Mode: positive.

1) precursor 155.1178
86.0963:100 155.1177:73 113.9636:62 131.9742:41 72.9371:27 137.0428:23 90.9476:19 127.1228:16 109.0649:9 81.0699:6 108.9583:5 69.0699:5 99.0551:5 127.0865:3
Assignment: Composition C8H15N2O+; not identified further. May be an in-source fragment. tR 7.9 min.

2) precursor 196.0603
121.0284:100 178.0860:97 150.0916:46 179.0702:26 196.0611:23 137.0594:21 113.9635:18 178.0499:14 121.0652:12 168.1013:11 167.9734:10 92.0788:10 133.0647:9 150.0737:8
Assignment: Likely formula C9H9NO4 ([M+H]+, ion C9H10NO4+). tR 7.9 min.

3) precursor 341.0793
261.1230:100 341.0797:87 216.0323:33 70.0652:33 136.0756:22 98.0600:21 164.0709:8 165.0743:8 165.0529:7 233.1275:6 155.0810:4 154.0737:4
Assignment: [M+H]+ of C14H16N2O6S; probably cyclo(Pro-sTyr), O=C1NC(Cc2ccc(OS(=O)(=O)O)cc2)C(=O)N2CCCC12 or a near isomer. Class: Carboxylic acids and derivatives. tR 7.9 min.
Peak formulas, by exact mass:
- m/z 70.0652 C4H8N+
- m/z 98.0600 C5H8NO+
- m/z 136.0756 C8H10NO+
- m/z 155.0810 C7H11N2O2+
- m/z 164.0709 C9H10NO2+
- m/z 216.0323 C8H10NO4S+
- m/z 233.1275 C13H17N2O2+
- m/z 261.1230 C14H17N2O3+
- m/z 341.0797 C14H17N2O6S+ (precursor)
Possible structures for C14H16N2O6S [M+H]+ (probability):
- cyclo(Pro-sTyr), O=C1NC(Cc2ccc(OS(=O)(=O)O)cc2)C(=O)N2CCCC12 (73%)
- none of these (27%)

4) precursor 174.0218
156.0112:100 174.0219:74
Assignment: Tentatively 2-(1-hydroxyethyl)-1,3-thiazole-4-carboxylic acid, CC(O)c1nc(C(=O)O)cs1 (C6H7NO3S, [M+H]+). tR 7.9 min.
Peak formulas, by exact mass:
- m/z 156.0112 C6H6NO2S+
- m/z 174.0219 C6H8NO3S+ (precursor)
Possible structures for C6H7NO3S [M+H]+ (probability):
- 2-(1-hydroxyethyl)-1,3-thiazole-4-carboxylic acid, CC(O)c1nc(C(=O)O)cs1 (69%)
- none of these (31%)

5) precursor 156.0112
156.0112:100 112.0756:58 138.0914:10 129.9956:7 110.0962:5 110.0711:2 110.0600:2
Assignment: Composition C6H6NO2S+; not identified further. This ion alone may not settle the call. tR 7.9 min.

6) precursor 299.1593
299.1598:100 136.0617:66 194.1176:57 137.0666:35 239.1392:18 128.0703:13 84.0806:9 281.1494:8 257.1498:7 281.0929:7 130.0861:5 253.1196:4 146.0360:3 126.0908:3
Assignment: Tentative composition C14H23N2O5+. This scan alone may not settle the call. tR 7.9 min.
Peak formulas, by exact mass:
- m/z 84.0806 C5H10N+
- m/z 126.0908 C7H12NO+
- m/z 128.0703 C6H10NO2+
- m/z 130.0861 C6H12NO2+
- m/z 194.1176 C11H16NO2+
- m/z 239.1392 C12H19N2O3+
- m/z 257.1498 C12H21N2O4+
- m/z 281.1494 C14H21N2O4+
- m/z 299.1598 C14H23N2O5+ (precursor)

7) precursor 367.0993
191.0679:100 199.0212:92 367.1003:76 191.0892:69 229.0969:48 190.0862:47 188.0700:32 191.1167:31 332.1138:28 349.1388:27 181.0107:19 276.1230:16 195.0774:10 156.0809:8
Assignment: Losses from the precursor: C6H8O6 to 191.0679. Fragments with one fitting formula: 156.0809 C11H10N+. No confident formula. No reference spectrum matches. tR 8.0 min.

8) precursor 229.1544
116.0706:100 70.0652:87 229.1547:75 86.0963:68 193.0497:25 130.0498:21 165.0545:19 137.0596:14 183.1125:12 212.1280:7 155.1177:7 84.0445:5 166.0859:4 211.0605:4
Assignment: [M+H]+ of C11H20N2O3; a weak lead is H-Ile-Pro-OH, CCC(C)C(N)C(=O)N1CCCC1C(=O)O or something close to it. Class: Carboxylic acids and derivatives. tR 8.0 min.
Peak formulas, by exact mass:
- m/z 70.0652 C4H8N+
- m/z 84.0445 C4H6NO+
- m/z 86.0963 C5H12N+
- m/z 116.0706 C5H10NO2+
- m/z 130.0498 C5H8NO3+
- m/z 137.0596 C8H9O2+
- m/z 155.1177 C8H15N2O+
- m/z 166.0859 C9H12NO2+
- m/z 183.1125 C9H15N2O2+
- m/z 212.1280 C11H18NO3+
- m/z 229.1547 C11H21N2O3+ (precursor)

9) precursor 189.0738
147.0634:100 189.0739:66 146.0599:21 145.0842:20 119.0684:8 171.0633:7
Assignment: Likely siloxane background ion. tR 8.1 min.

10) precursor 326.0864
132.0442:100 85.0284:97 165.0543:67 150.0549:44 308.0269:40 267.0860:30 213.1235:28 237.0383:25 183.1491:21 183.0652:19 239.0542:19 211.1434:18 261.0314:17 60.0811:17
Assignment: Tentative composition C14H16NO8+. tR 8.1 min.
Peak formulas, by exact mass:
- m/z 60.0811 C3H10N+
- m/z 85.0284 C4H5O2+
- m/z 132.0442 C8H6NO+
- m/z 150.0549 C8H8NO2+
- m/z 165.0543 C9H9O3+
- m/z 183.0652 C9H11O4+
- m/z 237.0383 C11H9O6+
- m/z 239.0542 C11H11O6+
- m/z 267.0860 C13H15O6+

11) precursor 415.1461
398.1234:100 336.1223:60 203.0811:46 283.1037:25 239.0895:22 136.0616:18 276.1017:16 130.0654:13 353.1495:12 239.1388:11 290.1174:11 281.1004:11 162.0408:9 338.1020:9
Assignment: Losses from the precursor: C5H8O4 to 283.1037. Fragments with one fitting formula: 162.0408 C6H4N5O+, 136.0616 C5H6N5+, 130.0654 C9H8N+. Commonly read as 136.0616 (protonated adenine), though other structures fit. No confident formula. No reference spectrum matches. tR 8.1 min.

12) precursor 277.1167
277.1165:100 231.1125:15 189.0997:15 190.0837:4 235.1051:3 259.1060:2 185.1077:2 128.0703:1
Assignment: Tentative composition C12H18N2NaO4+. tR 8.1 min.
Peak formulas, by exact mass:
- m/z 128.0703 C6H10NO2+
- m/z 185.1077 C12H13N2+
- m/z 189.0997 C9H14N2NaO+
- m/z 190.0837 C9H13NNaO2+
- m/z 235.1051 C10H16N2NaO3+
- m/z 259.1060 C12H16N2NaO3+
- m/z 277.1165 C12H18N2NaO4+ (precursor)

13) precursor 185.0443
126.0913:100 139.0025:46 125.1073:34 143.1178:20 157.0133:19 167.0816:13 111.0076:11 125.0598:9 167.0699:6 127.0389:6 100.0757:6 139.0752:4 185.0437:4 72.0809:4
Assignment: Tentative composition C8H9O5+. This ion alone may not settle the call. Some main peaks are unassigned, so the spectrum may be mixed. tR 8.2 min.

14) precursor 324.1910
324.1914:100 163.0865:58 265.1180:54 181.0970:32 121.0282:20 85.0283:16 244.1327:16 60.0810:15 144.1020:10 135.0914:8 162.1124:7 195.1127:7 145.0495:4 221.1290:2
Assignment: Tentative composition C16H26N3O4+. tR 8.2 min.
Peak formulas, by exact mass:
- m/z 60.0810 C3H10N+
- m/z 85.0283 C4H5O2+
- m/z 121.0282 C7H5O2+
- m/z 135.0914 C8H11N2+
- m/z 144.1020 C7H14NO2+
- m/z 145.0495 C6H9O4+
- m/z 162.1124 C7H16NO3+
- m/z 163.0865 C9H11N2O+
- m/z 181.0970 C9H13N2O2+
- m/z 195.1127 C10H15N2O2+
- m/z 221.1290 C12H17N2O2+
- m/z 244.1327 C15H18NO2+
- m/z 265.1180 C13H17N2O4+
- m/z 324.1914 C16H26N3O4+ (precursor)

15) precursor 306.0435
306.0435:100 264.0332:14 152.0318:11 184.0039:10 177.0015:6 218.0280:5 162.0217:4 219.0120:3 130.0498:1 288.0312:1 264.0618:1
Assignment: Losses from the precursor: C2H2O to 264.0332, C5H7NO3 to 177.0015. Fragments with one fitting formula: 130.0498 C5H8NO3+. Formula candidates: C9H17NNaO5S2+ 0.12. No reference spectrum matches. tR 8.2 min.

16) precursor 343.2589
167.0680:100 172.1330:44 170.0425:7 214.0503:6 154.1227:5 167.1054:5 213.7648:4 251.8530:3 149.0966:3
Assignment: Composition C18H35N2O4+; not identified further. This ion alone may not settle the call. Some main peaks are unassigned, so the spectrum may be mixed. tR 8.3 min.

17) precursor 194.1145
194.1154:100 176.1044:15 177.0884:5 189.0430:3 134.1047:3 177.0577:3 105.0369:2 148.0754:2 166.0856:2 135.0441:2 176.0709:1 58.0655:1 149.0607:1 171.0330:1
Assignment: Likely gabapentin, NCC1(CC(=O)O)CCCCC1 (C9H17NO2, [M+Na]+). This ion alone may not settle the call. tR 8.3 min.
Peak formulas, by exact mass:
- m/z 58.0655 C3H8N+
- m/z 176.1044 C9H15NNaO+
- m/z 177.0884 C9H14NaO2+
- m/z 194.1154 C9H17NNaO2+ (precursor)

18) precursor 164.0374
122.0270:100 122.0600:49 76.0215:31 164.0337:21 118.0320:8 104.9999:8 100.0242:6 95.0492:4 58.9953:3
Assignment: [M+H]+ of C5H9NO3S; probably N-acetyl-l-cysteine, CC(=O)NC(CS)C(=O)O or a near isomer. tR 8.3 min.
Peak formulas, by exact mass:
- m/z 76.0215 C2H6NS+
- m/z 104.9999 C3H5O2S+
- m/z 118.0320 C4H8NOS+
- m/z 122.0270 C3H8NO2S+
Possible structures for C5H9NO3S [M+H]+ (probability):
- N-acetyl-l-cysteine, CC(=O)NC(CS)C(=O)O (21%)
- none of these (79%)

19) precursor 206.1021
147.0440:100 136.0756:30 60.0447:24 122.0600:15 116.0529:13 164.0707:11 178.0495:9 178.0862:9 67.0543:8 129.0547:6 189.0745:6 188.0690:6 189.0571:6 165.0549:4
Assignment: Composition C8H16NO5+; not identified further. This ion alone may not settle the call. tR 8.3 min.

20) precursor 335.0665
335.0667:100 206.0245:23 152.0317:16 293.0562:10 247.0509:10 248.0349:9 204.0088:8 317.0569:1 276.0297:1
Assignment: Likely Acetaminophen mercapturate, CC(=O)Nc1ccc(O)c(SCC(NC(C)=O)C(=O)O)c1 (C13H16N2O5S, [M+Na]+). Class: Carboxylic acids and derivatives. tR 8.5 min.
Peak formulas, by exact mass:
- m/z 152.0317 C5H7NNaO3+
- m/z 204.0088 C8H7NNaO2S+
- m/z 206.0245 C8H9NNaO2S+
- m/z 247.0509 C10H12N2NaO2S+
- m/z 248.0349 C10H11NNaO3S+
- m/z 293.0562 C11H14N2NaO4S+
- m/z 317.0569 C13H14N2NaO4S+
- m/z 335.0667 C13H16N2NaO5S+ (precursor)
Possible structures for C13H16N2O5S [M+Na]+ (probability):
- Acetaminophen mercapturate, CC(=O)Nc1ccc(O)c(SCC(NC(C)=O)C(=O)O)c1 (73%)
- none of these (27%)

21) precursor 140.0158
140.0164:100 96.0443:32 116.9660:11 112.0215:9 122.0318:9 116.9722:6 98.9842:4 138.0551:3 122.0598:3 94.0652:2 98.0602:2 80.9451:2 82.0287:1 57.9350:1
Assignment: Tentative composition C6H6NOS+. tR 8.5 min.
Peak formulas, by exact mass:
- m/z 82.0287 C4H4NO+
- m/z 96.0443 C5H6NO+
- m/z 112.0215 C5H6NS+
- m/z 140.0164 C6H6NOS+ (precursor)

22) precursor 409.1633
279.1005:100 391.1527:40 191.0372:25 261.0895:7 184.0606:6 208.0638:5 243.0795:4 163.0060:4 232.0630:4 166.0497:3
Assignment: Likely formula C16H28N2O8S ([M+H]+, ion C16H29N2O8S+). This scan alone may not settle the call. tR 8.5 min.
Peak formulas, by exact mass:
- m/z 163.0060 C5H7O4S+
- m/z 184.0606 C8H10NO4+
- m/z 191.0372 C7H11O4S+
- m/z 208.0638 C7H14NO4S+
- m/z 243.0795 C10H15N2O3S+
- m/z 261.0895 C10H17N2O4S+
- m/z 279.1005 C10H19N2O5S+
- m/z 391.1527 C16H27N2O7S+

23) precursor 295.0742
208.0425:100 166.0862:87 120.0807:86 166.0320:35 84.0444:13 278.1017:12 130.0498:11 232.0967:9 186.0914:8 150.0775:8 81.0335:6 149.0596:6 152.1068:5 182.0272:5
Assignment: Tentative composition C13H15N2O4S+. tR 8.5 min.
Peak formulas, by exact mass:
- m/z 81.0335 C5H5O+
- m/z 84.0444 C4H6NO+
- m/z 120.0807 C8H10N+
- m/z 130.0498 C5H8NO3+
- m/z 149.0596 C9H9O2+
- m/z 166.0320 C8H8NOS+
- m/z 166.0862 C9H12NO2+
- m/z 182.0272 C8H8NO2S+
- m/z 186.0914 C12H12NO+
- m/z 208.0425 C10H10NO2S+
- m/z 232.0967 C13H14NO3+

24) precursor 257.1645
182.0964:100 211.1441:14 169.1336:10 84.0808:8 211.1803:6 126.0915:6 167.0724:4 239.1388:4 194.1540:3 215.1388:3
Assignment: [M+H]+ of C16H20N2O; a weak lead is N-methyl-2-(1-phenyl-1-pyridin-2-ylethoxy)ethanamine, CNCCOC(C)(c1ccccc1)c1ccccn1 or something close to it. tR 8.6 min.
Peak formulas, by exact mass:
- m/z 84.0808 C5H10N+
- m/z 126.0915 C7H12NO+
- m/z 169.1336 C9H17N2O+
- m/z 182.0964 C13H12N+
Possible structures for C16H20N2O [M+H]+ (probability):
- N-methyl-2-(1-phenyl-1-pyridin-2-ylethoxy)ethanamine, CNCCOC(C)(c1ccccc1)c1ccccn1 (39%)
- CC(OCCCN)(c1ccccc1)c1ccccn1 (in silico) (3%)
- none of these (58%)

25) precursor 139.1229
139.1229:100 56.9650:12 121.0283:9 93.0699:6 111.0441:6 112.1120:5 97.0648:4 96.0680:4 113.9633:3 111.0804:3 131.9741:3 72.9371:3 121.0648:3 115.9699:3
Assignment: Tentative composition C8H15N2+. This spectrum alone may not be enough to confirm it. tR 8.6 min.

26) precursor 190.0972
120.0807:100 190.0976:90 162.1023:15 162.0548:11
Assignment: Likely formula C10H11N3O ([M+H]+, ion C10H12N3O+). This scan alone may not settle the call. tR 8.6 min.
Peak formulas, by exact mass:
- m/z 120.0807 C8H10N+
- m/z 162.1023 C9H12N3+
- m/z 190.0976 C10H12N3O+ (precursor)
Possible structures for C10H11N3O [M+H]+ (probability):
- 2-amino-4-benzyl-1,4-dihydroimidazol-5-one, NC1=NC(Cc2ccccc2)C(=O)N1 (12%)
- none of these (88%)

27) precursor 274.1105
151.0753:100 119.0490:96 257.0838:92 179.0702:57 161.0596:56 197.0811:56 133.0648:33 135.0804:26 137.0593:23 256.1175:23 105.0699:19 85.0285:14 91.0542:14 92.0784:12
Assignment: Losses from the precursor: NH3 to 257.0838. Formula candidates: C12H20NO4S+ 0.86. Assuming C12H20NO4S+: fragments: 257.0838 C12H17O4S+, 197.0811 C10H13O4+, 179.0702 C10H11O3+, 161.0596 C10H9O2+, 151.0753 C9H11O2+, 137.0593 C8H9O2+, 135.0804 C9H11O+, 133.0648 C9H9O+, 119.0490 C8H7O+, 105.0699 C8H9+, 91.0542 C7H7+, 85.0285 C4H5O2+. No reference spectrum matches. tR 8.6 min.

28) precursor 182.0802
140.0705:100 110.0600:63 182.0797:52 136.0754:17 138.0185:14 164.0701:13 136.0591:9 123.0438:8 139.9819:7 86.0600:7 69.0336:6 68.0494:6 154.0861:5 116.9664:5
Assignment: Likely formula C9H11NO3 ([M+H]+, ion C9H12NO3+). tR 8.7 min.
Peak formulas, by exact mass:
- m/z 68.0494 C4H6N+
- m/z 69.0336 C4H5O+
- m/z 86.0600 C4H8NO+
- m/z 110.0600 C6H8NO+
- m/z 123.0438 C7H7O2+
- m/z 136.0754 C8H10NO+
- m/z 138.0185 C6H4NO3+
- m/z 140.0705 C7H10NO2+
- m/z 154.0861 C8H12NO2+
- m/z 164.0701 C9H10NO2+
- m/z 182.0797 C9H12NO3+ (precursor)

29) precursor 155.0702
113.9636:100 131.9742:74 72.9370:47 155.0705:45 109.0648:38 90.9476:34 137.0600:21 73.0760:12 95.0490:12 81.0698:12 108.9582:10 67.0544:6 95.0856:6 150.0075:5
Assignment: Composition C8H11O3+; not identified further. Some main peaks are unassigned, so the spectrum may be mixed. tR 8.7 min.

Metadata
Organism: Homo sapiens
Material: urine
Treatment: smokers
Method: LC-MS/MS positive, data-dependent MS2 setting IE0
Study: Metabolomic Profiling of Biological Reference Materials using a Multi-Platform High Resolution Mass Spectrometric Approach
